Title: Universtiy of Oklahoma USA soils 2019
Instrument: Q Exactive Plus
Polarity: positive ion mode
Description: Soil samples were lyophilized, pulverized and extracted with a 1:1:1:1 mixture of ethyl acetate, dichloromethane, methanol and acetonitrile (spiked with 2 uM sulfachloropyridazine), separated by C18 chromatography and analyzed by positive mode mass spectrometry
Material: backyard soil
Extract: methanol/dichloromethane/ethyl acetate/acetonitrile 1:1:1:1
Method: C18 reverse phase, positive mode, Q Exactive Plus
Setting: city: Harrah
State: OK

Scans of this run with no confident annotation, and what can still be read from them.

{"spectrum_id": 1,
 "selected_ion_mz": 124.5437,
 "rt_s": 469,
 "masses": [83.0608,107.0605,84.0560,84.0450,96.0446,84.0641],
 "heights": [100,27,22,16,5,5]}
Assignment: No annotation.

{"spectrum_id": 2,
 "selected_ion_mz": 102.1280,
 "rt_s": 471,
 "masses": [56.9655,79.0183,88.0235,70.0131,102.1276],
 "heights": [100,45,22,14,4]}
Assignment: Tentative composition C6H16N+. This spectrum alone may not be enough to confirm it. Some main peaks are unassigned, so the spectrum may be mixed.

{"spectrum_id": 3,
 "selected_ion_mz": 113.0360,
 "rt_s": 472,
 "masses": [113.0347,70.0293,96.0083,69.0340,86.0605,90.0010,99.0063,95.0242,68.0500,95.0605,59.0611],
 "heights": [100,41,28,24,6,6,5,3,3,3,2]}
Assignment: Tentatively Uracil, O=c1cc[nH]c(=O)[nH]1 (C4H4N2O2, [M+H]+).
Possible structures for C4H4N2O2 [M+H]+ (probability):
- Uracil, O=c1cc[nH]c(=O)[nH]1, p=52%
- none of these, p=48%
Assigned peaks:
- 70.0293 C3H4NO+ loss of HNCO
- 95.0242 C4H3N2O+ loss of H2O
- 96.0083 C4H2NO2+ loss of NH3
- 113.0347 C4H5N2O2+ (precursor)

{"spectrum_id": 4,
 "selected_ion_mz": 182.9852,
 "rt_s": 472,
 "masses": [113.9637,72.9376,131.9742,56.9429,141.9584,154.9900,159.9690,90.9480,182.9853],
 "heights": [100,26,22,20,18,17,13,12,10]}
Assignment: Reads as inorganic or metal-containing ion.

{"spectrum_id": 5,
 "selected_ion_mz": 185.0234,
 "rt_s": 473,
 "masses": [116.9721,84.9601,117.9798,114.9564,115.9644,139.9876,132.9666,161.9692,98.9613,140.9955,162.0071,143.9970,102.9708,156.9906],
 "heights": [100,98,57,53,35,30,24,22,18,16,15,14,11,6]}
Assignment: Reads as inorganic or metal-containing ion.

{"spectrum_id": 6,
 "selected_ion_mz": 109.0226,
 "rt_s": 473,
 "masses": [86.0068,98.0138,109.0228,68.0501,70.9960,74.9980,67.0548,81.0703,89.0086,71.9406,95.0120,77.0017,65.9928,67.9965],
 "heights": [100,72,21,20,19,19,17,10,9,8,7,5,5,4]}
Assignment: Unknown.

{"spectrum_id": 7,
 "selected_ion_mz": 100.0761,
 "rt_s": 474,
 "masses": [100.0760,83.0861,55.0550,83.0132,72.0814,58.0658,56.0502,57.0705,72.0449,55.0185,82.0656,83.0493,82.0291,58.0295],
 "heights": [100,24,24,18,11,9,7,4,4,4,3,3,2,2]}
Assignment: Likely formula C5H9NO ([M+H]+, ion C5H10NO+).
Assigned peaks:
- 55.0185 C3H3O+ loss of C2H7N
- 55.0550 C4H7+ loss of CH3NO
- 56.0502 C3H6N+ loss of C2H4O
- 57.0705 C4H9+ loss of HNCO
- 58.0295 C2H4NO+ loss of C3H6
- 58.0658 C3H8N+ loss of C2H2O
- 72.0449 C3H6NO+ loss of C2H4
- 72.0814 C4H10N+ loss of CO
- 82.0656 C5H8N+ loss of H2O
- 83.0493 C5H7O+ loss of NH3
- 100.0760 C5H10NO+ (precursor)

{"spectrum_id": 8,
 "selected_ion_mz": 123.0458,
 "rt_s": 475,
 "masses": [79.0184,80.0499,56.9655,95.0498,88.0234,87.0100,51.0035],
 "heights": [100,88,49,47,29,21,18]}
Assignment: By mass alone: 95.0498 C6H7O+, 79.0184 C5H3O+.

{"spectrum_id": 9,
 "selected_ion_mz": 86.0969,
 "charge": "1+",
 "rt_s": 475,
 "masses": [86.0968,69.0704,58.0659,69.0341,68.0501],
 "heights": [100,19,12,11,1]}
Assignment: Likely formula C5H11N ([M+H]+, ion C5H12N+).
Possible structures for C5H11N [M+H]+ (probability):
- Piperidine, C1CCNCC1, p=20%
- 3-methylbutan-1-imine, CC(C)CC=N, p=10%
- 2-methylbutan-1-imine, CCC(C)C=N, p=4%
- none of these, p=66%
Assigned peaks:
- 58.0659 C3H8N+ loss of C2H4
- 69.0704 C5H9+ loss of NH3
- 86.0968 C5H12N+ (precursor)

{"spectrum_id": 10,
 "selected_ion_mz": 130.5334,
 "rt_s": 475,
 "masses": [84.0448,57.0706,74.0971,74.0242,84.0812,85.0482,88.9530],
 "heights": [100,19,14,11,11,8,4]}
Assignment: Unassigned.

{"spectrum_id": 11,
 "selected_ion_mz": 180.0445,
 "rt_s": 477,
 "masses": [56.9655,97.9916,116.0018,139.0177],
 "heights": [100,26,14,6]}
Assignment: Likely calcium adduct ion: CaC6H10N3O+.

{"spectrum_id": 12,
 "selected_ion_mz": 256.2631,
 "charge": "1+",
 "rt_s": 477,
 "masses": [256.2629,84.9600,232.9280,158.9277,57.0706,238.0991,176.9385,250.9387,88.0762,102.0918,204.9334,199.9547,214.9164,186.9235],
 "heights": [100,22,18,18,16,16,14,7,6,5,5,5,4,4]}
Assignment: The ion is C16H34NO+.

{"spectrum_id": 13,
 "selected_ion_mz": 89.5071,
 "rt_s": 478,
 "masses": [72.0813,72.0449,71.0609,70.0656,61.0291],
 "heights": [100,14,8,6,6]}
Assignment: No confident match or formula.

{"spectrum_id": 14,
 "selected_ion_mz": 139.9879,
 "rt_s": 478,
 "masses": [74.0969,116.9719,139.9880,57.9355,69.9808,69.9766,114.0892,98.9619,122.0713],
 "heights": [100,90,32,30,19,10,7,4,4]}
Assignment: Reads as inorganic or metal-containing ion. This scan alone may not settle the call.

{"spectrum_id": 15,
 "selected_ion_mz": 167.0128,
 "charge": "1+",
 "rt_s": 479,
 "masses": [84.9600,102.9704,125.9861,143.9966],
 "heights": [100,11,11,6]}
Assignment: Likely calcium adduct ion: CaC5H7N2O2+.

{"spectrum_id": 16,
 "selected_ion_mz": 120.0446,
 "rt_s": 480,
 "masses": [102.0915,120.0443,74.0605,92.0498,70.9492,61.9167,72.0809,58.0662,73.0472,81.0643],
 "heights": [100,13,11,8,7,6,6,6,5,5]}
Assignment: Tentative composition C7H6NO+. This spectrum alone may not be enough to confirm it.

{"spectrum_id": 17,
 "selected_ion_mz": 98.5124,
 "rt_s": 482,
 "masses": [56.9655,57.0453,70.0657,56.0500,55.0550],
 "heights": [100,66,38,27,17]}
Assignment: Unassigned.

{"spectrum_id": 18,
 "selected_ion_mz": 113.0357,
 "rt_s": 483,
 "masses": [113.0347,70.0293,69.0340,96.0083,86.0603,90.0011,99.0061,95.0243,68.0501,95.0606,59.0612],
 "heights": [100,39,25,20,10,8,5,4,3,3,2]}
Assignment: Tentatively Uracil, O=c1cc[nH]c(=O)[nH]1 (C4H4N2O2, [M+H]+).
Possible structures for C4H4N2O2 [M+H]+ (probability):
- Uracil, O=c1cc[nH]c(=O)[nH]1, p=52%
- none of these, p=48%
Assigned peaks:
- 70.0293 C3H4NO+ loss of HNCO
- 95.0243 C4H3N2O+ loss of H2O
- 96.0083 C4H2NO2+ loss of NH3
- 113.0347 C4H5N2O2+ (precursor)

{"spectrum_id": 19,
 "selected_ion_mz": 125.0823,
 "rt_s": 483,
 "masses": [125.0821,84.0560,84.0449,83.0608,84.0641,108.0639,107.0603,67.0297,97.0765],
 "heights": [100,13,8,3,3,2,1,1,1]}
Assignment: By mass alone: 84.0449 C4H6NO+, 83.0608 C4H7N2+, 67.0297 C3H3N2+. Possible markers: 84.0449 (glutamate or glutamine fragment).

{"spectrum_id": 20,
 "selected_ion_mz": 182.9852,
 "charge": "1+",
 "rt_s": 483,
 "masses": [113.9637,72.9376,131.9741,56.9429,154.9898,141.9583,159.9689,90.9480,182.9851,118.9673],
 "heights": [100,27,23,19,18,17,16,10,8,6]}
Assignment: Reads as inorganic or metal-containing ion.

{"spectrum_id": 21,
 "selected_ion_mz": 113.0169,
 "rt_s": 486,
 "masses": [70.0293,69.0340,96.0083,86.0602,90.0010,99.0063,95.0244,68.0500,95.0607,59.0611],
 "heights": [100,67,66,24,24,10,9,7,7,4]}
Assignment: Not annotated.

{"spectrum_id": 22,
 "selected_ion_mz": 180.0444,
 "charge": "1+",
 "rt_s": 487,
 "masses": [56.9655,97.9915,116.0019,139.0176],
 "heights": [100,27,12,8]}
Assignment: Likely calcium adduct ion: CaC6H10N3O+.

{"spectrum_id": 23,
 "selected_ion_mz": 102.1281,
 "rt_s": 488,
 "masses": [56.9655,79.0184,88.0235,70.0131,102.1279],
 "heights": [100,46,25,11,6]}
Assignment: Tentative composition C6H16N+. This spectrum alone may not be enough to confirm it. Some main peaks are unassigned, so the spectrum may be mixed.

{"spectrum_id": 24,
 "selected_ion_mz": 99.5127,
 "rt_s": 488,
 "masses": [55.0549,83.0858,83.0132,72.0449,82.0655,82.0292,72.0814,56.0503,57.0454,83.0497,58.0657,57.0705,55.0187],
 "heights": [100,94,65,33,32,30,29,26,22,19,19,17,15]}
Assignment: Unassigned.

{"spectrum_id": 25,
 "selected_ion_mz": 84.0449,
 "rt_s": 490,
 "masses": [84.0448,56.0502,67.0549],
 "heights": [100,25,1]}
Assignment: Likely formula C4H5NO ([M+H]+, ion C4H6NO+).
Assigned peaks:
- 56.0502 C3H6N+ loss of CO
- 84.0448 C4H6NO+ (precursor)

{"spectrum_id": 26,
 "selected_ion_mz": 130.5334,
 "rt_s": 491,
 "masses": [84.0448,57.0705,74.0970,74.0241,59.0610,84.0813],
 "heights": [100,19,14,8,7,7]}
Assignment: No confident match or formula.

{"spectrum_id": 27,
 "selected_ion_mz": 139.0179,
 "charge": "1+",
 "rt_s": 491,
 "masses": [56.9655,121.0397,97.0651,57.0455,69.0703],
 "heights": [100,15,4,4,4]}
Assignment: Likely calcium adduct ion: CaC4H7N2O+. This scan alone may not settle the call.

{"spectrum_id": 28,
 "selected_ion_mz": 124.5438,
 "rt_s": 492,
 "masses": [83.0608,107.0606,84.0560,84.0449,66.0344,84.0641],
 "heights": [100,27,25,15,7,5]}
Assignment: No confident match or formula.

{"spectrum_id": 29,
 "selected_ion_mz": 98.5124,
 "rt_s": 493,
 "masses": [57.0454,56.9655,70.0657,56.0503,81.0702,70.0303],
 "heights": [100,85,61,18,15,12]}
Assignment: Not annotated.
